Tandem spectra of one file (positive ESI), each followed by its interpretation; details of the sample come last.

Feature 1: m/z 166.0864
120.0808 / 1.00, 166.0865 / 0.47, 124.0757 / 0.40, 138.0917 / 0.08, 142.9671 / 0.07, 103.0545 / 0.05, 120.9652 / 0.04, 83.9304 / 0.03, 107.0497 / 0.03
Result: [M+H]+ of C9H11NO2, probably Phenylalanine, NC(Cc1ccccc1)C(=O)O. Class: Carboxylic acids and derivatives. It comes off at 180 s.
Structure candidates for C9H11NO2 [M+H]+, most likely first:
Phenylalanine, NC(Cc1ccccc1)C(=O)O (0.81)
not listed (0.19)
Peak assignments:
166.0865 precursor
138.0917 C8H12NO+ (loss of CO)
124.0757 C7H10NO+ (loss of C2H2O)
120.0808 C8H10N+ phenylalanine immonium
103.0545 C8H7+ (loss of CH5NO2)

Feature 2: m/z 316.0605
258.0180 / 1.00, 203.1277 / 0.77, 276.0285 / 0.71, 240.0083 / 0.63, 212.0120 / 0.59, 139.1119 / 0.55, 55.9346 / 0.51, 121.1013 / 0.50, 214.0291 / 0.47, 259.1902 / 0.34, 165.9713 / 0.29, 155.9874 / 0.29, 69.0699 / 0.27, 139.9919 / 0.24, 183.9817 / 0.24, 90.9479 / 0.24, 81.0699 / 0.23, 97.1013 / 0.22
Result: By mass alone: 97.1013 C7H13+, 81.0699 C6H9+, 69.0699 C5H9+. It comes off at 240 s.

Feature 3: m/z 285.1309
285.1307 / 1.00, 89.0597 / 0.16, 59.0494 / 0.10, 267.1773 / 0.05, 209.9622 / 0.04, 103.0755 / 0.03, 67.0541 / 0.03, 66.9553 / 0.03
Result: Tentative composition C12H22NaO6+. It comes off at 240 s.
Structure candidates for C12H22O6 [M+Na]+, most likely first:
Etoglucid, C(COCCOCC1CO1)OCCOCC1CO1 (0.46)
not listed (0.54)
Peak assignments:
285.1307 precursor
103.0755 C5H11O2+ (loss of C7H11NaO4)
89.0597 C4H9O2+ (loss of C8H13NaO4)
67.0541 C5H7+
59.0494 C3H7O+

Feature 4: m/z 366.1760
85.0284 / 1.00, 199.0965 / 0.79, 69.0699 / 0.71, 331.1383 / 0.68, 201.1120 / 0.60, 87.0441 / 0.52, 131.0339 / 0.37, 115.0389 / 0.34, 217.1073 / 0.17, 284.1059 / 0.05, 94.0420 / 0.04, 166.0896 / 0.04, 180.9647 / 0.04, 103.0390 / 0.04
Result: Tentative composition C15H28NO9+. A better scan would help confirm this. It comes off at 273 s.
Peak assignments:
331.1383 C15H23O8+ (loss of H2O + NH3)
217.1073 C10H17O5+ (loss of C5H11NO4)
201.1120 C10H17O4+ (loss of C5H11NO5)
199.0965 C10H15O4+ (loss of C5H13NO5)
131.0339 C5H7O4+
115.0389 C5H7O3+
87.0441 C4H7O2+
85.0284 C4H5O2+
69.0699 C5H9+

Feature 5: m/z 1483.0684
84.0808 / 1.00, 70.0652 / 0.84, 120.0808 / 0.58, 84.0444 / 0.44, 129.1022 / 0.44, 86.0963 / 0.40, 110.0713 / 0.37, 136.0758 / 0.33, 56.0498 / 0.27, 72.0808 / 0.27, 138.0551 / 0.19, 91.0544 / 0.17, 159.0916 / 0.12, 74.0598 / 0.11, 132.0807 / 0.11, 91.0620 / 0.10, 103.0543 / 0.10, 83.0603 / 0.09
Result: By mass alone: 159.0916 C10H11N2+, 138.0551 C7H8NO2+, 136.0758 C8H10NO+, 132.0807 C9H10N+, 129.1022 C6H13N2O+, 120.0808 C8H10N+, 110.0713 C5H8N3+, 103.0543 C8H7+, 91.0544 C7H7+, 86.0963 C5H12N+, 84.0808 C5H10N+, 84.0444 C4H6NO+, 83.0603 C4H7N2+, 74.0598 C3H8NO+, 72.0808 C4H10N+, 70.0652 C4H8N+, 56.0498 C3H6N+. Possible markers: 136.0758 (tyrosine immonium), 120.0808 (phenylalanine immonium), 110.0713 (histidine immonium). It comes off at 281 s.

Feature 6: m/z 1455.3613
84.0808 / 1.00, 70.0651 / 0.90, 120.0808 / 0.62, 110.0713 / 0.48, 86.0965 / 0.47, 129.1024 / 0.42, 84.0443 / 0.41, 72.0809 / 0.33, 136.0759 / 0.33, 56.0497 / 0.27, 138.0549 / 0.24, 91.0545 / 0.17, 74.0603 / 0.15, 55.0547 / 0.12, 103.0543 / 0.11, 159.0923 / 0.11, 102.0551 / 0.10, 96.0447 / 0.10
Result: By mass alone: 138.0549 C7H8NO2+, 136.0759 C8H10NO+, 129.1024 C6H13N2O+, 120.0808 C8H10N+, 110.0713 C5H8N3+, 103.0543 C8H7+, 102.0551 C4H8NO2+, 96.0447 C5H6NO+, 91.0545 C7H7+, 86.0965 C5H12N+, 84.0808 C5H10N+, 84.0443 C4H6NO+, 74.0603 C3H8NO+, 72.0809 C4H10N+, 70.0651 C4H8N+, 56.0497 C3H6N+, 55.0547 C4H7+. Possible markers: 136.0759 (tyrosine immonium), 120.0808 (phenylalanine immonium), 110.0713 (histidine immonium). It comes off at 282 s.

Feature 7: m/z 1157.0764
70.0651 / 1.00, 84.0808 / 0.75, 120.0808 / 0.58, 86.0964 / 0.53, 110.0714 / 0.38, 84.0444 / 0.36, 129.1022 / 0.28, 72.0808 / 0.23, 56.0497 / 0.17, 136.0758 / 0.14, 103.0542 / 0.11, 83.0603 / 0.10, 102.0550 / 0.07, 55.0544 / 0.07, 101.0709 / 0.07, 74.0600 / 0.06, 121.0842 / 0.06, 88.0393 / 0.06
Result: By mass alone: 136.0758 C8H10NO+, 129.1022 C6H13N2O+, 120.0808 C8H10N+, 110.0714 C5H8N3+, 103.0542 C8H7+, 102.0550 C4H8NO2+, 101.0709 C4H9N2O+, 88.0393 C3H6NO2+, 86.0964 C5H12N+, 84.0808 C5H10N+, 84.0444 C4H6NO+, 83.0603 C4H7N2+, 74.0600 C3H8NO+, 72.0808 C4H10N+, 70.0651 C4H8N+, 56.0497 C3H6N+, 55.0544 C4H7+. Possible markers: 120.0808 (phenylalanine immonium), 110.0714 (histidine immonium), 86.0964 (leucine or isoleucine immonium). It comes off at 284 s.

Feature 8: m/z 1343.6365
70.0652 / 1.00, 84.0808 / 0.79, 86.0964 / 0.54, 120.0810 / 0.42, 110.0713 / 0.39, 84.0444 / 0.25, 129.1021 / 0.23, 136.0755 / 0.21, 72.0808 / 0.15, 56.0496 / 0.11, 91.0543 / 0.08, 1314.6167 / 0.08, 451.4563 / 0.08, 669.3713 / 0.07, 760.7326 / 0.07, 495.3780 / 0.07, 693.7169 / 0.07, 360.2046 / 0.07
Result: By mass alone: 136.0755 C8H10NO+, 129.1021 C6H13N2O+, 120.0810 C8H10N+, 110.0713 C5H8N3+, 91.0543 C7H7+, 86.0964 C5H12N+, 84.0808 C5H10N+, 84.0444 C4H6NO+, 72.0808 C4H10N+, 70.0652 C4H8N+, 56.0496 C3H6N+. Possible markers: 136.0755 (tyrosine immonium), 120.0810 (phenylalanine immonium), 110.0713 (histidine immonium). It comes off at 284 s.

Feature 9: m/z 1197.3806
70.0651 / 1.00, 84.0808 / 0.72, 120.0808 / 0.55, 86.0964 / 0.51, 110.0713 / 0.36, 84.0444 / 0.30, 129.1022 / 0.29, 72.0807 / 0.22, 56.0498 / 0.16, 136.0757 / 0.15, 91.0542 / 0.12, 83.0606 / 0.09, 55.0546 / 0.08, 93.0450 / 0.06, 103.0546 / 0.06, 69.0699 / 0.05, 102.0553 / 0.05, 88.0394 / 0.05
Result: By mass alone: 136.0757 C8H10NO+, 129.1022 C6H13N2O+, 120.0808 C8H10N+, 110.0713 C5H8N3+, 103.0546 C8H7+, 93.0450 C5H5N2+, 91.0542 C7H7+, 86.0964 C5H12N+, 84.0808 C5H10N+, 84.0444 C4H6NO+, 83.0606 C4H7N2+, 72.0807 C4H10N+, 70.0651 C4H8N+, 56.0498 C3H6N+, 55.0546 C4H7+. Possible markers: 120.0808 (phenylalanine immonium), 110.0713 (histidine immonium), 86.0964 (leucine or isoleucine immonium). It comes off at 290 s.

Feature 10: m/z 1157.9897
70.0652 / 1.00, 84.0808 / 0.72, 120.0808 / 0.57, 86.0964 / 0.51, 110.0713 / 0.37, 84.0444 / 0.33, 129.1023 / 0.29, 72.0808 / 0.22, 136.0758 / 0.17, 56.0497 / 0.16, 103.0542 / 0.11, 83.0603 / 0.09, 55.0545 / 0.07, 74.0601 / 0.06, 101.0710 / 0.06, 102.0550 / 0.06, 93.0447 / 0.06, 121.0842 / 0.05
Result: By mass alone: 136.0758 C8H10NO+, 129.1023 C6H13N2O+, 120.0808 C8H10N+, 110.0713 C5H8N3+, 103.0542 C8H7+, 102.0550 C4H8NO2+, 101.0710 C4H9N2O+, 93.0447 C5H5N2+, 86.0964 C5H12N+, 84.0808 C5H10N+, 84.0444 C4H6NO+, 83.0603 C4H7N2+, 74.0601 C3H8NO+, 72.0808 C4H10N+, 70.0652 C4H8N+, 56.0497 C3H6N+, 55.0545 C4H7+. Possible markers: 136.0758 (tyrosine immonium), 120.0808 (phenylalanine immonium), 110.0713 (histidine immonium). It comes off at 290 s.

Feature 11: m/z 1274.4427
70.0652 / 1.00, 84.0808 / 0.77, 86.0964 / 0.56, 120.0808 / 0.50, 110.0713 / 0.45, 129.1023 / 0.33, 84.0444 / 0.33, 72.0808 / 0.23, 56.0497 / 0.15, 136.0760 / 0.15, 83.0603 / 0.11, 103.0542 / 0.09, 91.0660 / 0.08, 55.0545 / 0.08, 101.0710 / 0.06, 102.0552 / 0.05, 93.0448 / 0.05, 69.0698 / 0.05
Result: By mass alone: 136.0760 C8H10NO+, 129.1023 C6H13N2O+, 120.0808 C8H10N+, 110.0713 C5H8N3+, 103.0542 C8H7+, 102.0552 C4H8NO2+, 101.0710 C4H9N2O+, 93.0448 C5H5N2+, 86.0964 C5H12N+, 84.0808 C5H10N+, 84.0444 C4H6NO+, 83.0603 C4H7N2+, 72.0808 C4H10N+, 70.0652 C4H8N+, 56.0497 C3H6N+, 55.0545 C4H7+. Possible markers: 136.0760 (tyrosine immonium), 120.0808 (phenylalanine immonium), 110.0713 (histidine immonium). It comes off at 292 s.

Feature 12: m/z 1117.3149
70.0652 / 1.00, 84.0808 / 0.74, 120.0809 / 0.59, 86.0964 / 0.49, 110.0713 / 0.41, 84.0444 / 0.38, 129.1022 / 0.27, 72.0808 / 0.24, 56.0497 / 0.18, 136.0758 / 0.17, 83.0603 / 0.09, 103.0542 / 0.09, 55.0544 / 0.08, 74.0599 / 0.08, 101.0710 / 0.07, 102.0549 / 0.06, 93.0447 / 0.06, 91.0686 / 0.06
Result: By mass alone: 136.0758 C8H10NO+, 129.1022 C6H13N2O+, 120.0809 C8H10N+, 110.0713 C5H8N3+, 103.0542 C8H7+, 102.0549 C4H8NO2+, 101.0710 C4H9N2O+, 93.0447 C5H5N2+, 86.0964 C5H12N+, 84.0808 C5H10N+, 84.0444 C4H6NO+, 83.0603 C4H7N2+, 74.0599 C3H8NO+, 72.0808 C4H10N+, 70.0652 C4H8N+, 56.0497 C3H6N+, 55.0544 C4H7+. Possible markers: 136.0758 (tyrosine immonium), 120.0809 (phenylalanine immonium), 110.0713 (histidine immonium). It comes off at 292 s.

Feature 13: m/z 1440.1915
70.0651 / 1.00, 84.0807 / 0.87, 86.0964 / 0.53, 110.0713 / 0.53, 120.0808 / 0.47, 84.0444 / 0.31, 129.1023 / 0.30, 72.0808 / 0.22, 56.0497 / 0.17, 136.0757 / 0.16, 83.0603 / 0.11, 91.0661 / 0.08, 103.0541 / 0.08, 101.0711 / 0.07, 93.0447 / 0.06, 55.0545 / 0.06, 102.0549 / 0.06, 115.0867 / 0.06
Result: By mass alone: 136.0757 C8H10NO+, 129.1023 C6H13N2O+, 120.0808 C8H10N+, 115.0867 C5H11N2O+, 110.0713 C5H8N3+, 103.0541 C8H7+, 102.0549 C4H8NO2+, 101.0711 C4H9N2O+, 93.0447 C5H5N2+, 86.0964 C5H12N+, 84.0807 C5H10N+, 84.0444 C4H6NO+, 83.0603 C4H7N2+, 72.0808 C4H10N+, 70.0651 C4H8N+, 56.0497 C3H6N+, 55.0545 C4H7+. Possible markers: 136.0757 (tyrosine immonium), 120.0808 (phenylalanine immonium), 110.0713 (histidine immonium). It comes off at 294 s.

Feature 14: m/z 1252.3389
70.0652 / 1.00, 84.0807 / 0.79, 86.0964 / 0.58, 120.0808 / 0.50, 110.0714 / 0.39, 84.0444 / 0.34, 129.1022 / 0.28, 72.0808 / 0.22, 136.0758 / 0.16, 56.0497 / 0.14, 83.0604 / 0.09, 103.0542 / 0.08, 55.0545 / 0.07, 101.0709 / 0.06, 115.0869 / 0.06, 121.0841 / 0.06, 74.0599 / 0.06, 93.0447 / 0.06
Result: By mass alone: 136.0758 C8H10NO+, 129.1022 C6H13N2O+, 120.0808 C8H10N+, 115.0869 C5H11N2O+, 110.0714 C5H8N3+, 103.0542 C8H7+, 101.0709 C4H9N2O+, 93.0447 C5H5N2+, 86.0964 C5H12N+, 84.0807 C5H10N+, 84.0444 C4H6NO+, 83.0604 C4H7N2+, 74.0599 C3H8NO+, 72.0808 C4H10N+, 70.0652 C4H8N+, 56.0497 C3H6N+, 55.0545 C4H7+. Possible markers: 136.0758 (tyrosine immonium), 120.0808 (phenylalanine immonium), 110.0714 (histidine immonium). It comes off at 294 s.

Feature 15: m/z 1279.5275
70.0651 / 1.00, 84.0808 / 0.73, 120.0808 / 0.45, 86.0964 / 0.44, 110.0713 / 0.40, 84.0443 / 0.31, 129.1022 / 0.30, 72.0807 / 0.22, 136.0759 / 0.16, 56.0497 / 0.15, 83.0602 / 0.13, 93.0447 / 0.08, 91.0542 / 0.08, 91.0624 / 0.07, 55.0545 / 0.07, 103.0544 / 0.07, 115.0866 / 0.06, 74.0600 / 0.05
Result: By mass alone: 136.0759 C8H10NO+, 129.1022 C6H13N2O+, 120.0808 C8H10N+, 115.0866 C5H11N2O+, 110.0713 C5H8N3+, 103.0544 C8H7+, 93.0447 C5H5N2+, 91.0542 C7H7+, 86.0964 C5H12N+, 84.0808 C5H10N+, 84.0443 C4H6NO+, 83.0602 C4H7N2+, 72.0807 C4H10N+, 70.0651 C4H8N+, 56.0497 C3H6N+, 55.0545 C4H7+. Possible markers: 136.0759 (tyrosine immonium), 120.0808 (phenylalanine immonium), 110.0713 (histidine immonium). It comes off at 295 s.

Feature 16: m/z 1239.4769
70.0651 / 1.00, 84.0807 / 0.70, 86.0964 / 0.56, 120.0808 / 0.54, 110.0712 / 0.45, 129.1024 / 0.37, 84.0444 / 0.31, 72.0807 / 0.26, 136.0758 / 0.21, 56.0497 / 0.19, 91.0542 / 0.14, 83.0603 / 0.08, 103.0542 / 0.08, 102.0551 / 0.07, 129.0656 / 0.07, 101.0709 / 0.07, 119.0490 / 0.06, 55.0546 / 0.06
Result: By mass alone: 136.0758 C8H10NO+, 129.1024 C6H13N2O+, 129.0656 C5H9N2O2+, 120.0808 C8H10N+, 110.0712 C5H8N3+, 103.0542 C8H7+, 102.0551 C4H8NO2+, 101.0709 C4H9N2O+, 91.0542 C7H7+, 86.0964 C5H12N+, 84.0807 C5H10N+, 84.0444 C4H6NO+, 83.0603 C4H7N2+, 72.0807 C4H10N+, 70.0651 C4H8N+, 56.0497 C3H6N+, 55.0546 C4H7+. Possible markers: 136.0758 (tyrosine immonium), 120.0808 (phenylalanine immonium), 110.0712 (histidine immonium). It comes off at 295 s.

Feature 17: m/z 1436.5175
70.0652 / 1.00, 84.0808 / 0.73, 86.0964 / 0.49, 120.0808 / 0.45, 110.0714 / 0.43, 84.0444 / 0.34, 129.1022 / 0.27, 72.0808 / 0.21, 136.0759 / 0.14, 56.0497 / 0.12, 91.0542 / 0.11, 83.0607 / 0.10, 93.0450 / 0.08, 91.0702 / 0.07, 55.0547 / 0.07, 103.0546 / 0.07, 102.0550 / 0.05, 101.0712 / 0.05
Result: By mass alone: 136.0759 C8H10NO+, 129.1022 C6H13N2O+, 120.0808 C8H10N+, 110.0714 C5H8N3+, 103.0546 C8H7+, 102.0550 C4H8NO2+, 93.0450 C5H5N2+, 91.0542 C7H7+, 86.0964 C5H12N+, 84.0808 C5H10N+, 84.0444 C4H6NO+, 83.0607 C4H7N2+, 72.0808 C4H10N+, 70.0652 C4H8N+, 56.0497 C3H6N+, 55.0547 C4H7+. Possible markers: 120.0808 (phenylalanine immonium), 110.0714 (histidine immonium), 86.0964 (leucine or isoleucine immonium). It comes off at 295 s.

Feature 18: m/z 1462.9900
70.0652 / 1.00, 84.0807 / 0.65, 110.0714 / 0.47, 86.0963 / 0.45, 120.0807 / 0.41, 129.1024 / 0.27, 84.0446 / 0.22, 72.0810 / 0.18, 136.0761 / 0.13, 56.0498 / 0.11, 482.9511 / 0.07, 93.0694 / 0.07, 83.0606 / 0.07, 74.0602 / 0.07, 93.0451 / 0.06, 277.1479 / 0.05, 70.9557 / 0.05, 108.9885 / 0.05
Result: By mass alone: 136.0761 C8H10NO+, 129.1024 C6H13N2O+, 120.0807 C8H10N+, 110.0714 C5H8N3+, 93.0694 C7H9+, 93.0451 C5H5N2+, 86.0963 C5H12N+, 84.0807 C5H10N+, 84.0446 C4H6NO+, 83.0606 C4H7N2+, 74.0602 C3H8NO+, 72.0810 C4H10N+, 70.0652 C4H8N+, 56.0498 C3H6N+. Possible markers: 120.0807 (phenylalanine immonium), 110.0714 (histidine immonium), 86.0963 (leucine or isoleucine immonium). It comes off at 296 s.

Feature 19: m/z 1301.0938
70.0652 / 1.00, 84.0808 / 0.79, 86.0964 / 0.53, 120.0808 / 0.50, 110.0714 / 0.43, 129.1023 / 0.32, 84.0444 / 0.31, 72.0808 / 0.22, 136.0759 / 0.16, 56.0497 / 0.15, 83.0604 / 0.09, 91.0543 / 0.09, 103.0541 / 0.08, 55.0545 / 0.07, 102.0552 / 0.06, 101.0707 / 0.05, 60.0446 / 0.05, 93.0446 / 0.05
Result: By mass alone: 136.0759 C8H10NO+, 129.1023 C6H13N2O+, 120.0808 C8H10N+, 110.0714 C5H8N3+, 103.0541 C8H7+, 102.0552 C4H8NO2+, 101.0707 C4H9N2O+, 91.0543 C7H7+, 86.0964 C5H12N+, 84.0808 C5H10N+, 84.0444 C4H6NO+, 83.0604 C4H7N2+, 72.0808 C4H10N+, 70.0652 C4H8N+, 56.0497 C3H6N+, 55.0545 C4H7+. Possible markers: 136.0759 (tyrosine immonium), 120.0808 (phenylalanine immonium), 110.0714 (histidine immonium). It comes off at 297 s.

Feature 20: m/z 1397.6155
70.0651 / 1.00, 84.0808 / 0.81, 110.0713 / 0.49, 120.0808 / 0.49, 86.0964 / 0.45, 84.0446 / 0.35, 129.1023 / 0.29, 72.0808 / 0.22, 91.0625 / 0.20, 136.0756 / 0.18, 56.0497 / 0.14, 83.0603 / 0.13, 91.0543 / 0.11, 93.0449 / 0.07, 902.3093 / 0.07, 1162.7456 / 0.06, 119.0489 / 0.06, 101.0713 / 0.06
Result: By mass alone: 136.0756 C8H10NO+, 129.1023 C6H13N2O+, 120.0808 C8H10N+, 110.0713 C5H8N3+, 101.0713 C4H9N2O+, 93.0449 C5H5N2+, 91.0543 C7H7+, 86.0964 C5H12N+, 84.0808 C5H10N+, 84.0446 C4H6NO+, 83.0603 C4H7N2+, 72.0808 C4H10N+, 70.0651 C4H8N+, 56.0497 C3H6N+. Possible markers: 136.0756 (tyrosine immonium), 120.0808 (phenylalanine immonium), 110.0713 (histidine immonium). It comes off at 297 s.

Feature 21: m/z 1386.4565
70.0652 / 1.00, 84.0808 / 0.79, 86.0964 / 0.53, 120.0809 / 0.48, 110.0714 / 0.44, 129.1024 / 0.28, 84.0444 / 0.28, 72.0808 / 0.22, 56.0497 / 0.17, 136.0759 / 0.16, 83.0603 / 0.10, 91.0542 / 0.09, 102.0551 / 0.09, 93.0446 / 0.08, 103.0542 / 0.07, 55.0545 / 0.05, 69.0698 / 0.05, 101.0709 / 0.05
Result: By mass alone: 136.0759 C8H10NO+, 129.1024 C6H13N2O+, 120.0809 C8H10N+, 110.0714 C5H8N3+, 103.0542 C8H7+, 102.0551 C4H8NO2+, 93.0446 C5H5N2+, 91.0542 C7H7+, 86.0964 C5H12N+, 84.0808 C5H10N+, 84.0444 C4H6NO+, 83.0603 C4H7N2+, 72.0808 C4H10N+, 70.0652 C4H8N+, 69.0698 C5H9+, 56.0497 C3H6N+, 55.0545 C4H7+. Possible markers: 136.0759 (tyrosine immonium), 120.0809 (phenylalanine immonium), 110.0714 (histidine immonium). It comes off at 297 s.

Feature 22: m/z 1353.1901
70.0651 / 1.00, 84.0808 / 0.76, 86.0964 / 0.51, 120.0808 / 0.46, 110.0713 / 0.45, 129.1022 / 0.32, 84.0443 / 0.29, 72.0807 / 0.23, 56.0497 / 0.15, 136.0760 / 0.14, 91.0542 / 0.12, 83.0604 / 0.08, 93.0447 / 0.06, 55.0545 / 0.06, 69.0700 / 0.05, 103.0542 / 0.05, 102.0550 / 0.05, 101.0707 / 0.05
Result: By mass alone: 136.0760 C8H10NO+, 129.1022 C6H13N2O+, 120.0808 C8H10N+, 110.0713 C5H8N3+, 103.0542 C8H7+, 93.0447 C5H5N2+, 91.0542 C7H7+, 86.0964 C5H12N+, 84.0808 C5H10N+, 84.0443 C4H6NO+, 83.0604 C4H7N2+, 72.0807 C4H10N+, 70.0651 C4H8N+, 69.0700 C5H9+, 56.0497 C3H6N+, 55.0545 C4H7+. Possible markers: 120.0808 (phenylalanine immonium), 110.0713 (histidine immonium), 86.0964 (leucine or isoleucine immonium). It comes off at 297 s.

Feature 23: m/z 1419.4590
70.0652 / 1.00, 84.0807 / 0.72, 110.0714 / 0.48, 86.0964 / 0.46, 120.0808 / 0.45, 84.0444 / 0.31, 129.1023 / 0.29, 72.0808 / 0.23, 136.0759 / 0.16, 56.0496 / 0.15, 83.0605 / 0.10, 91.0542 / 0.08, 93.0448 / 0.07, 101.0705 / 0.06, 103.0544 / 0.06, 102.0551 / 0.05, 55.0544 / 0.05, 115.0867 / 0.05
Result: By mass alone: 136.0759 C8H10NO+, 129.1023 C6H13N2O+, 120.0808 C8H10N+, 110.0714 C5H8N3+, 103.0544 C8H7+, 102.0551 C4H8NO2+, 101.0705 C4H9N2O+, 93.0448 C5H5N2+, 91.0542 C7H7+, 86.0964 C5H12N+, 84.0807 C5H10N+, 84.0444 C4H6NO+, 83.0605 C4H7N2+, 72.0808 C4H10N+, 70.0652 C4H8N+, 56.0496 C3H6N+, 55.0544 C4H7+. Possible markers: 136.0759 (tyrosine immonium), 120.0808 (phenylalanine immonium), 110.0714 (histidine immonium). It comes off at 298 s.

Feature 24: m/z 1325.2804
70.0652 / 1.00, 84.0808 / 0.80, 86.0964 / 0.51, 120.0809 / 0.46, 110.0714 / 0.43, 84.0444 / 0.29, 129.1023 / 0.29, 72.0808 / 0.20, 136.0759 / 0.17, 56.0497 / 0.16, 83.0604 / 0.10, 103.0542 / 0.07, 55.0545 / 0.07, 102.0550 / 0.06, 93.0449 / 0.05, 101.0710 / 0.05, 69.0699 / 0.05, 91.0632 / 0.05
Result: By mass alone: 136.0759 C8H10NO+, 129.1023 C6H13N2O+, 120.0809 C8H10N+, 110.0714 C5H8N3+, 103.0542 C8H7+, 102.0550 C4H8NO2+, 101.0710 C4H9N2O+, 93.0449 C5H5N2+, 86.0964 C5H12N+, 84.0808 C5H10N+, 84.0444 C4H6NO+, 83.0604 C4H7N2+, 72.0808 C4H10N+, 70.0652 C4H8N+, 56.0497 C3H6N+, 55.0545 C4H7+. Possible markers: 136.0759 (tyrosine immonium), 120.0809 (phenylalanine immonium), 110.0714 (histidine immonium). It comes off at 298 s.

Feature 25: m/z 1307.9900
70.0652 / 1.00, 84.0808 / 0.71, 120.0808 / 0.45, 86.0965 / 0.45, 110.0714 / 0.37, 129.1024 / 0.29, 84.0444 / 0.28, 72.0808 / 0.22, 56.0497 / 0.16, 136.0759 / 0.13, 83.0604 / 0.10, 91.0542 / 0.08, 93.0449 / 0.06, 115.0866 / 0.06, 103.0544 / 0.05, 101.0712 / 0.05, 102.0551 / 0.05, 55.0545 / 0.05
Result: By mass alone: 136.0759 C8H10NO+, 129.1024 C6H13N2O+, 120.0808 C8H10N+, 115.0866 C5H11N2O+, 110.0714 C5H8N3+, 103.0544 C8H7+, 102.0551 C4H8NO2+, 101.0712 C4H9N2O+, 93.0449 C5H5N2+, 91.0542 C7H7+, 86.0965 C5H12N+, 84.0808 C5H10N+, 84.0444 C4H6NO+, 83.0604 C4H7N2+, 72.0808 C4H10N+, 70.0652 C4H8N+, 56.0497 C3H6N+. Possible markers: 120.0808 (phenylalanine immonium), 110.0714 (histidine immonium), 86.0965 (leucine or isoleucine immonium). It comes off at 298 s.

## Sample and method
Sample origin: Mus musculus
Acquired on: Q Exactive
Sample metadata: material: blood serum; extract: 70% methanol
Data set: BAAT knockout mouse metabolome
